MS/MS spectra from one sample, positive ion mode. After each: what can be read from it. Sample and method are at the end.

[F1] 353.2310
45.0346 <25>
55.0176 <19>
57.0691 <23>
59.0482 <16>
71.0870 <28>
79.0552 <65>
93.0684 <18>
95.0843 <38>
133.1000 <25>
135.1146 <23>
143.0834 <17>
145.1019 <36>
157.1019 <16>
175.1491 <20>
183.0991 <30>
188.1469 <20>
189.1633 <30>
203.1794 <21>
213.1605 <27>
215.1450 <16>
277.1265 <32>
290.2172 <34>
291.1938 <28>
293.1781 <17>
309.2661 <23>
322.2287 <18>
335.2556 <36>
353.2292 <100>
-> Fragments with one fitting formula: 55.0176 C3H3O+. Formula: undetermined. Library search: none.

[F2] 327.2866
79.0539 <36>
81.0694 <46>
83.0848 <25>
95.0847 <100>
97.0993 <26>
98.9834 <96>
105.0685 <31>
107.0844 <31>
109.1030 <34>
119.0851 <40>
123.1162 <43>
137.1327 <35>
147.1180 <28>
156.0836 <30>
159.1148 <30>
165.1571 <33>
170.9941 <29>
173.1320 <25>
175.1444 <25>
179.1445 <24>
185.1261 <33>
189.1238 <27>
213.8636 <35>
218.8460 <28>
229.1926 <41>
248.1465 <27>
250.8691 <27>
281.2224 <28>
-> Fragments with one fitting formula: 123.1162 C9H15+, 119.0851 C9H11+, 81.0694 C6H9+, 79.0539 C6H7+. Formula: undetermined. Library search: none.

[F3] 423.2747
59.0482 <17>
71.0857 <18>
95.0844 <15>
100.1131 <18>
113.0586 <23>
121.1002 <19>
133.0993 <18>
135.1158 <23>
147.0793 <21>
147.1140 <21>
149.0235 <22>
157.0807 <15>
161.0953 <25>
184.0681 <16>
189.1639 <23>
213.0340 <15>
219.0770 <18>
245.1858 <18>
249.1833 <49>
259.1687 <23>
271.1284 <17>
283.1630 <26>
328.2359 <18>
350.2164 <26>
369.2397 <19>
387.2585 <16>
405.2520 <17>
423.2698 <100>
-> Fragments with one fitting formula: 71.0857 C5H11+. Formula: undetermined. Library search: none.

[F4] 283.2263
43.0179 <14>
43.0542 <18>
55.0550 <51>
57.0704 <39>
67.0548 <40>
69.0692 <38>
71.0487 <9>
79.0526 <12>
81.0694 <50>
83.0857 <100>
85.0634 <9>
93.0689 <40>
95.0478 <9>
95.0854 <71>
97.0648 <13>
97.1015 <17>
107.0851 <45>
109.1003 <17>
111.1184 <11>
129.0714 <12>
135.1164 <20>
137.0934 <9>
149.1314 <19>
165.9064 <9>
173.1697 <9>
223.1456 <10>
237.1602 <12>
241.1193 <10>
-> A weak lead: MG 14:1, C17H32O4, [M+H-H2O]+. This scan alone may not settle the call. Estimated probability 0.51.
Peak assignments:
- 149.1314 C11H17+
- 135.1164 C10H15+
- 109.1003 C8H13+
- 107.0851 C8H11+
- 97.1015 C7H13+
- 97.0648 C6H9O+
- 95.0854 C7H11+
- 93.0689 C7H9+
- 83.0857 C6H11+
- 81.0694 C6H9+
- 71.0487 C4H7O+
- 69.0692 C5H9+
- 67.0548 C5H7+
- 57.0704 C4H9+
- 55.0550 C4H7+
- 43.0542 C3H7+
- 43.0179 C2H3O+

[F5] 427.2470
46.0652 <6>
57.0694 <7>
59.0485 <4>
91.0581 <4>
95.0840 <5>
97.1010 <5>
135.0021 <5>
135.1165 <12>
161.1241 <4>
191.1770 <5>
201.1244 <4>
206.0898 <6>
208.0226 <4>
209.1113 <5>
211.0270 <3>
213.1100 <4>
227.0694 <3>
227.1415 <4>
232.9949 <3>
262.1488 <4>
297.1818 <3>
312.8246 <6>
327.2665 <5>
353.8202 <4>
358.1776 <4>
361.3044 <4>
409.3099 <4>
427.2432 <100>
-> Fragments with one fitting formula: 135.1165 C10H15+, 97.1010 C7H13+, 57.0694 C4H9+, 46.0652 C2H8N+. Formula: undetermined. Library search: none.

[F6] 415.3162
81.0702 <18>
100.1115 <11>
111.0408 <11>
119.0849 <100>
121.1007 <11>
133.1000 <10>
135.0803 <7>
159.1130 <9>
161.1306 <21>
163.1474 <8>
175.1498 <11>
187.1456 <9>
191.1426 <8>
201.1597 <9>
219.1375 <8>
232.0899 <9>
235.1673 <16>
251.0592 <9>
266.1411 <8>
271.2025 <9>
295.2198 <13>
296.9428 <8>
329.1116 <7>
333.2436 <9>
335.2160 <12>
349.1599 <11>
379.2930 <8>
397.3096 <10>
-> Fragments with one fitting formula: 159.1130 C7H15N2O2+, 135.0803 C9H11O+, 121.1007 C9H13+, 119.0849 C9H11+, 100.1115 C6H14N+, 81.0702 C6H9+. Formula candidates: C22H43N2O5+ (36% of fragment height). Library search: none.

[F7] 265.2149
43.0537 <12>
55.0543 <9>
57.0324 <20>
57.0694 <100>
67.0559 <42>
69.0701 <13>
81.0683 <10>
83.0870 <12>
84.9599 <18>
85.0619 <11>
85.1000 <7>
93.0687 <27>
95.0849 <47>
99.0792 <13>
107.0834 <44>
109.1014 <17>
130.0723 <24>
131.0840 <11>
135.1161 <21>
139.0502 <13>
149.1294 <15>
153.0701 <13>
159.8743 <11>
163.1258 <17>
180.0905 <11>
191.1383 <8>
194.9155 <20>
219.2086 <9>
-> Fragments with one fitting formula: 135.1161 C10H15+, 109.1014 C8H13+, 69.0701 C5H9+, 57.0694 C4H9+, 55.0543 C4H7+, 43.0537 C3H7+. Formula: undetermined. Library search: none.

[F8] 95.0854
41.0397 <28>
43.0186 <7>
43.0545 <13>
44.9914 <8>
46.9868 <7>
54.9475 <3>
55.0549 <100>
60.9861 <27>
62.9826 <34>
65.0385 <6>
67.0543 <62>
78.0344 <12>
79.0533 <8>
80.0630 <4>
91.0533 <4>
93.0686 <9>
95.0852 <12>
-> Best ion formula, uncertain: C7H11+. The call may need more than this one scan. Estimated probability 0.84.
Peak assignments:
- 95.0852 C7H11+ (precursor)
- 79.0533 C6H7+ loss of CH4
- 67.0543 C5H7+ loss of C2H4
- 65.0385 C5H5+ loss of C2H6
- 55.0549 C4H7+ loss of C3H4
- 43.0545 C3H7+ loss of C4H4

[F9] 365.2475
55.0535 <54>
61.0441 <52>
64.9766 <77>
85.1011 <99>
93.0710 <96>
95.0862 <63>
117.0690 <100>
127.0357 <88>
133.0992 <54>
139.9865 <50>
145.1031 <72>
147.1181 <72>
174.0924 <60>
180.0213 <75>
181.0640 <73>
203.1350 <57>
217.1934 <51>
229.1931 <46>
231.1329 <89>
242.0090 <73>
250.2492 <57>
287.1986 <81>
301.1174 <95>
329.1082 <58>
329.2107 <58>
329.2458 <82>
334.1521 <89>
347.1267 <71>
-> Best ion formula, uncertain: C25H33O2+.

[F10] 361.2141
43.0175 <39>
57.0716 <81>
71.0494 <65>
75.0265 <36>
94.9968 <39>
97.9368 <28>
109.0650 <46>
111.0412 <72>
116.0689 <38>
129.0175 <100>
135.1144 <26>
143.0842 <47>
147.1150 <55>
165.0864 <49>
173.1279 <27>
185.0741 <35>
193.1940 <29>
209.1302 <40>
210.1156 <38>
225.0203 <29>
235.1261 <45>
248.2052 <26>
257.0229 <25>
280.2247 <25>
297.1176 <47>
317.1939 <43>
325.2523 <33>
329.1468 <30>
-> Fragments with one fitting formula: 173.1279 C8H17N2O2+, 109.0650 C7H9O+, 71.0494 C4H7O+, 43.0175 C2H3O+. Formula: undetermined. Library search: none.

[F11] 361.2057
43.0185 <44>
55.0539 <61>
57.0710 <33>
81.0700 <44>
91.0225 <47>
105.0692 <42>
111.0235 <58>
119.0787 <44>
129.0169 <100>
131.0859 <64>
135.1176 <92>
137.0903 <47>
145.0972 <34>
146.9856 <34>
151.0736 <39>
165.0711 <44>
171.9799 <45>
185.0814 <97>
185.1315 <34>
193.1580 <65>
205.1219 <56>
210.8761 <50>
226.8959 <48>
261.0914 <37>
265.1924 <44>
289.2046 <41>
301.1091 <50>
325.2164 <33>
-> Fragments with one fitting formula: 145.0972 C6H13N2O2+, 81.0700 C6H9+, 55.0539 C4H7+. Formula: undetermined. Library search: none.

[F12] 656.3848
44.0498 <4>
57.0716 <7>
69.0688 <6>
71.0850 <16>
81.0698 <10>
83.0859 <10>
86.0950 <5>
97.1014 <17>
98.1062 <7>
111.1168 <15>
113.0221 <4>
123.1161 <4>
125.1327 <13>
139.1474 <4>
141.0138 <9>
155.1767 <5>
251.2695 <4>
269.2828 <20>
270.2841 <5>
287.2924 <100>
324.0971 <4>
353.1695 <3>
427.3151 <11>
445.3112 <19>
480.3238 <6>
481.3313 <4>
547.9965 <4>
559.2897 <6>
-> Fragments with one fitting formula: 125.1327 C9H17+, 111.1168 C8H15+, 97.1014 C7H13+, 83.0859 C6H11+, 81.0698 C6H9+, 71.0850 C5H11+. Formula: undetermined. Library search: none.

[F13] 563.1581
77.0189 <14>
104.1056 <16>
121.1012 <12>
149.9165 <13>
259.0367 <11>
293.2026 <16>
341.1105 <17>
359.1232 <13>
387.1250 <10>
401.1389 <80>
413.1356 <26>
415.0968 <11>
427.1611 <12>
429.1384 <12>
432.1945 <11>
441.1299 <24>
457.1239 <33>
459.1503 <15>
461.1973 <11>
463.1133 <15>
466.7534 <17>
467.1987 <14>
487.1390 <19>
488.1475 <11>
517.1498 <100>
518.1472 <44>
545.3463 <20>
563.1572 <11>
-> Mass differences fit C6H8O6 to 387.1250. Fragments with one fitting formula: 121.1012 C9H13+. Formula: undetermined. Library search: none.

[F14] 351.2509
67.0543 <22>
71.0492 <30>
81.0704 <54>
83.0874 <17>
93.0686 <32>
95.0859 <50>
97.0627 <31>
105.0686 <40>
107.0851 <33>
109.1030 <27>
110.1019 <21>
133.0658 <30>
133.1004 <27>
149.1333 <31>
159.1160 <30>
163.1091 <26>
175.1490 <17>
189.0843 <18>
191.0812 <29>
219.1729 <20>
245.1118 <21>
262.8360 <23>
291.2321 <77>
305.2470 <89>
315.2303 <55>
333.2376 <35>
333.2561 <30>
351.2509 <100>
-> Mass differences fit 2 H2O to 315.2303. Fragments with one fitting formula: 107.0851 C8H11+, 95.0859 C7H11+, 71.0492 C4H7O+, 67.0543 C5H7+. Formula: undetermined. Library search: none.

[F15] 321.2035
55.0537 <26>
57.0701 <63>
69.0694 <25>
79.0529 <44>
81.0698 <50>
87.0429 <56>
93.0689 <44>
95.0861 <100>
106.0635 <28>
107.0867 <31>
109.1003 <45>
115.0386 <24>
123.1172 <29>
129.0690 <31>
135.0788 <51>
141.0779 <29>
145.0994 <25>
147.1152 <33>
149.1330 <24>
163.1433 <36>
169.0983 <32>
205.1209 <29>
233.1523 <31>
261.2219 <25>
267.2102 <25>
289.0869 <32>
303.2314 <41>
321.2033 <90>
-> Fragments with one fitting formula: 115.0386 C5H7O3+, 81.0698 C6H9+, 69.0694 C5H9+, 57.0701 C4H9+, 55.0537 C4H7+. Formula: undetermined. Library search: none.

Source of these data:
Organism: Homo sapiens
MS platform: 6545 Q-TOF LC/MS
Study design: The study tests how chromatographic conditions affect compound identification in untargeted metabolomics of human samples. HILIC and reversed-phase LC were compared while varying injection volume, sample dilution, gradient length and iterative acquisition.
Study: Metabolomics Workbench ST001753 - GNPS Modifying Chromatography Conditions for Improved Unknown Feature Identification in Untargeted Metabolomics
Keywords: GNPS
Repository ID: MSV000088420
